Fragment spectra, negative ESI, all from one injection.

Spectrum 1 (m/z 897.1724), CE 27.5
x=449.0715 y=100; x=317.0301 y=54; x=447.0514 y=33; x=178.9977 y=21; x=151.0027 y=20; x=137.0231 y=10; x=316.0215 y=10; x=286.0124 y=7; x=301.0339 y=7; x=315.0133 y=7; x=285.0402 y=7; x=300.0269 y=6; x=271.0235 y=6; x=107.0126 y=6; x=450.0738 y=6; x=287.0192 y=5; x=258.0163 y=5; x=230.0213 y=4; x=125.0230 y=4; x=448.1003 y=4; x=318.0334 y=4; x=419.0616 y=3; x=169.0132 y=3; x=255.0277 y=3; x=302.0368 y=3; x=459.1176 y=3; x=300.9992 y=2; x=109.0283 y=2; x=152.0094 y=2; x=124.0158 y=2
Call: Tentative composition C41H37O23-. Estimated probability 0.80.
Peaks:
  285.0402: C15H9O6-
  317.0301: C15H9O8-
  449.0715: C20H17O12-

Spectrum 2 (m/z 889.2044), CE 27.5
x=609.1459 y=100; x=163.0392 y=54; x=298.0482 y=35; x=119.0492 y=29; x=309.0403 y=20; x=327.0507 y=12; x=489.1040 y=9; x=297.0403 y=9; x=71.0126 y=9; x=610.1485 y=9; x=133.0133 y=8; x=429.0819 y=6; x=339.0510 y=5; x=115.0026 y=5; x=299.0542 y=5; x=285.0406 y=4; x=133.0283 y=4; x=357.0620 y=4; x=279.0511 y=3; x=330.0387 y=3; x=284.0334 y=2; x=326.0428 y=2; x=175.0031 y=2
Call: Tentative composition C40H41O23-. Estimated probability 0.66.
Peaks:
  133.0133: C4H5O5-
  163.0392: C9H7O3-
  285.0406: C15H9O6-
  297.0403: C16H9O6-
  298.0482: C16H10O6-•
  309.0403: C17H9O6-
  327.0507: C17H11O7-
  339.0510: C18H11O7-
  357.0620: C18H13O8-
  429.0819: C21H17O10-
  489.1040: C23H21O12-
  609.1459: C27H29O16-

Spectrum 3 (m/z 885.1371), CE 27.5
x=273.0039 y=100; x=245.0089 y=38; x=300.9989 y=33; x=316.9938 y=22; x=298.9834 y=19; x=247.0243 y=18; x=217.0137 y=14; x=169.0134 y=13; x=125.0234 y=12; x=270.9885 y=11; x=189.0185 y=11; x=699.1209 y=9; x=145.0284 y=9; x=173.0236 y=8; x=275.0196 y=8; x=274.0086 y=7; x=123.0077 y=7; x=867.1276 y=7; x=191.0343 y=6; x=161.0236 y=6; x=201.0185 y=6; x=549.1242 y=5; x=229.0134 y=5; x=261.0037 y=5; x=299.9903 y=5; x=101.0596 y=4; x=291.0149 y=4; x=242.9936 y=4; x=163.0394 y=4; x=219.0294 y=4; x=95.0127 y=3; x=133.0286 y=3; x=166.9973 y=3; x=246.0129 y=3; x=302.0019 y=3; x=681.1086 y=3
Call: Tentative composition C39H33O24-. Estimated probability 0.88.
Peaks:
  161.0236: C9H5O3-
  169.0134: C7H5O5-
  191.0343: C10H7O4-
  247.0243: C12H7O6-
  275.0196: C13H7O7-
  291.0149: C13H7O8-
  549.1242: C25H25O14-
  699.1209: C32H27O18-
  867.1276: C39H31O23-

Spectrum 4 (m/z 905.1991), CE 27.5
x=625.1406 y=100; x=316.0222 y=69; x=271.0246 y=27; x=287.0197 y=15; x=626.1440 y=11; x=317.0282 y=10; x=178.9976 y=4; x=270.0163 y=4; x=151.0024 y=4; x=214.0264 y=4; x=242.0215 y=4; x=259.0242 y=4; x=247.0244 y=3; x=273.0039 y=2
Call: Tentative composition C40H41O24-. Estimated probability 0.81.
Peaks:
  316.0222: C15H8O8-•
  625.1406: C27H29O17-

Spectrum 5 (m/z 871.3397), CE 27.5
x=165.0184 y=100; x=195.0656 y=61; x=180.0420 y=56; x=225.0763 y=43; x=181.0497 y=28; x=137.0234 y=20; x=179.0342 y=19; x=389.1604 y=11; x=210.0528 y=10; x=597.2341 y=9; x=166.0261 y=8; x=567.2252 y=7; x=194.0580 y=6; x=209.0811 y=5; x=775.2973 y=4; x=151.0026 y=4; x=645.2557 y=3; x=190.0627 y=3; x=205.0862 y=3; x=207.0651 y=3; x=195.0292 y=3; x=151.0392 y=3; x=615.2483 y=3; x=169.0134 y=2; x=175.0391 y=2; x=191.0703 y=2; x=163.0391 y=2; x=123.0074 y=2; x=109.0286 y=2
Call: Ion C44H55O18-, likely [M-H]- of C44H56O18; structure open. Estimated probability 0.81.
Peaks:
  165.0184: C8H5O4-
  179.0342: C9H7O4-
  180.0420: C9H8O4-•
  181.0497: C9H9O4-
  195.0656: C10H11O4-
  209.0811: C11H13O4-
  210.0528: C10H10O5-•
  225.0763: C11H13O5-
  389.1604: C21H25O7-
  567.2252: C31H35O10-
  597.2341: C32H37O11-
  775.2973: C42H47O14-

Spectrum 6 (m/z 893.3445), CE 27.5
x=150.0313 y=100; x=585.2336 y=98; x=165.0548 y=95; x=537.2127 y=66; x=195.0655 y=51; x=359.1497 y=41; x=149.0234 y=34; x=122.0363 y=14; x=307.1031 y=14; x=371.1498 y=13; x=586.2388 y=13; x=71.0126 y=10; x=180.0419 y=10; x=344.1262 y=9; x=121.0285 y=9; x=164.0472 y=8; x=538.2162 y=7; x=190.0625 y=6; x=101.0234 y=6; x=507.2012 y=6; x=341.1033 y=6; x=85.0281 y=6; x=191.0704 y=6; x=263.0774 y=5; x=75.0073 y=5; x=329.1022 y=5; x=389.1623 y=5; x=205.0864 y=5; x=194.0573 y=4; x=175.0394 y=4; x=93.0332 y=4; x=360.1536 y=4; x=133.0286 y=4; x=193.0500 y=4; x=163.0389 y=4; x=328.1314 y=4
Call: Low-mass fragments fit 150.0313 C6H4N3O2-, 122.0363 C5H4N3O-.

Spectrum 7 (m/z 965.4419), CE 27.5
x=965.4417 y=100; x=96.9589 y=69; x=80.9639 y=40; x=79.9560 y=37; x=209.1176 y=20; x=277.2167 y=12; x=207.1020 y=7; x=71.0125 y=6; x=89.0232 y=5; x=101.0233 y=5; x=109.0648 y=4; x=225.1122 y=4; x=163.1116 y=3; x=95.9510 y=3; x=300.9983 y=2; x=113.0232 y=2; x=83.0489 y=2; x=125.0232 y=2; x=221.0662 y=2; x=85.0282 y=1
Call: Ion C45H73O20S-, likely [M-H]- of C45H74O20S; structure open.

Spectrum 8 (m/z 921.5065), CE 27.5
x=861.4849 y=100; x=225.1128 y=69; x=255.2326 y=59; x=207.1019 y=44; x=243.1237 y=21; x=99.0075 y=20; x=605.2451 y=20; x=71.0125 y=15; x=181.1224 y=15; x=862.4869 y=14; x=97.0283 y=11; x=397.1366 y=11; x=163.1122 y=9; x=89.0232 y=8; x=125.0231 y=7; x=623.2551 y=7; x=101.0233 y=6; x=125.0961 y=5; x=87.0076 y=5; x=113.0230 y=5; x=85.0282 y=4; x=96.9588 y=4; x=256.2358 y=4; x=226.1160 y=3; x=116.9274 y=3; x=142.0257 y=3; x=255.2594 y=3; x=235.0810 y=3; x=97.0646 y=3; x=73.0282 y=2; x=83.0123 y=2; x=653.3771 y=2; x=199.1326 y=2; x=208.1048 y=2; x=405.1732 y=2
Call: Tentative composition C45H77O19-. Estimated probability 0.59.
Peaks:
  163.1122: C11H15O-
  207.1019: C12H15O3-
  225.1128: C12H17O4-
  243.1237: C12H19O5-
  255.2326: C16H31O2-
  605.2451: C27H41O15-
  623.2551: C27H43O16-
  861.4849: C43H73O17-

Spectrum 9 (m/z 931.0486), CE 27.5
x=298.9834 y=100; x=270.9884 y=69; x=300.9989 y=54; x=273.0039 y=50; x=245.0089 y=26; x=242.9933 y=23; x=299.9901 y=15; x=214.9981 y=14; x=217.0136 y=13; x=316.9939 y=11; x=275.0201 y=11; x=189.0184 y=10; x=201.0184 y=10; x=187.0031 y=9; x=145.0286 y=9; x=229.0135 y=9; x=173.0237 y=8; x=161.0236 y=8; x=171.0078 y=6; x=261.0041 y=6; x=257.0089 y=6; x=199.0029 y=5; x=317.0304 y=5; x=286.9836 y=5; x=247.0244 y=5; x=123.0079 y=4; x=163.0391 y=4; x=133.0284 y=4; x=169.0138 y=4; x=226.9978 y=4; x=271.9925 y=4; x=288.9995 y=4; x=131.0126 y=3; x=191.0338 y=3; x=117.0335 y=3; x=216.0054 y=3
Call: Ion C41H23O26-, likely [M-H]- of C41H24O26; structure open. Estimated probability 0.76.
Peaks:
  145.0286: C9H5O2-
  161.0236: C9H5O3-
  163.0391: C9H7O3-
  169.0138: C7H5O5-
  247.0244: C12H7O6-
  275.0201: C13H7O7-
  317.0304: C15H9O8-

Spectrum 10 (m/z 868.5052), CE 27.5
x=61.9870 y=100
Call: Tentative composition C45H74NO15-.

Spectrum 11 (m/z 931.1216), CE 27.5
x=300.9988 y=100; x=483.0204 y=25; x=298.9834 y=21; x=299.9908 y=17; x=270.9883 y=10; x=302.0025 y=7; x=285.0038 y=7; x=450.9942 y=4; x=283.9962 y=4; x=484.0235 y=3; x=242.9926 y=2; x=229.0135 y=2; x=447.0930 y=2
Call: Tentative composition C43H31O24-. Estimated probability 0.51.

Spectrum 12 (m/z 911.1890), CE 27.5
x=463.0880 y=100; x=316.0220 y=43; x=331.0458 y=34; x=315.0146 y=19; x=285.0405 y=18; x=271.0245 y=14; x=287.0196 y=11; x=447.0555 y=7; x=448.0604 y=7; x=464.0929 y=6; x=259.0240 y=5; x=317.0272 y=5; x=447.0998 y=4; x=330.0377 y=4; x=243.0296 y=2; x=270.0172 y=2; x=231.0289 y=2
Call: Tentative composition C42H39O23-. Estimated probability 0.79.
Peaks:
  259.0240: C13H7O6-
  285.0405: C15H9O6-
  316.0220: C15H8O8-•
  331.0458: C16H11O8-
  447.0555: C20H15O12-
  463.0880: C21H19O12-

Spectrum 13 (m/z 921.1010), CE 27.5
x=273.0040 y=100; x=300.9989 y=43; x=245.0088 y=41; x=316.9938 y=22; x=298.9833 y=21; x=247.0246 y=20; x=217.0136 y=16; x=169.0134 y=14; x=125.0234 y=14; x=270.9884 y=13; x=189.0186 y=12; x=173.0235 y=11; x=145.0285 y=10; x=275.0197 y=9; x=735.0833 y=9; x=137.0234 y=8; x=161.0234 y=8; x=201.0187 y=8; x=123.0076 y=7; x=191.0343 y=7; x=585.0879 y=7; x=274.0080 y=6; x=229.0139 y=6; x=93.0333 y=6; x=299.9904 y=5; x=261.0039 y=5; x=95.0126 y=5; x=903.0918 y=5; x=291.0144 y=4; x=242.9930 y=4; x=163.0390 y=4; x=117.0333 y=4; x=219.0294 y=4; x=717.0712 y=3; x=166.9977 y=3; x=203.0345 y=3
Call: Tentative composition C41H29O25-. Estimated probability 0.63.
Peaks:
  145.0285: C9H5O2-
  169.0134: C7H5O5-
  191.0343: C10H7O4-
  247.0246: C12H7O6-
  275.0197: C13H7O7-
  291.0144: C13H7O8-
  585.0879: C27H21O15-
  735.0833: C34H23O19-
  903.0918: C41H27O24-

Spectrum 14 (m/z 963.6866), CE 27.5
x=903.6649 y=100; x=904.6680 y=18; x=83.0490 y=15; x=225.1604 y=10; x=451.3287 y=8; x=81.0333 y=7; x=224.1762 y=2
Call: Tentatively O=C1CCCCC(=O)NCCCCCCNC(=O)CCCCC(=O)NCCCCCCNC(=O)CCCCC(=O)NCCCCCCNC(=O)CCCCC(=O)NCCCCCCN1 (C48H88N8O8, [M+CH3COO]-). Estimated probability 0.68.
Peaks:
  225.1604: C12H21N2O2-
  903.6649: C48H87N8O8-
Structure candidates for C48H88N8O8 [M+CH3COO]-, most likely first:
  O=C1CCCCC(=O)NCCCCCCNC(=O)CCCCC(=O)NCCCCCCNC(=O)CCCCC(=O)NCCCCCCNC(=O)CCCCC(=O)NCCCCCCN1 (68%)
  not listed (32%)

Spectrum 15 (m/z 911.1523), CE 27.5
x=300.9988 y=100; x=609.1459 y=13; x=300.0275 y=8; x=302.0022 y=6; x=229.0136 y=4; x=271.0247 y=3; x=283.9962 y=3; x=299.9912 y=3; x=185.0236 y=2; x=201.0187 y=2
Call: Tentative composition C41H35O24-. Estimated probability 0.51.
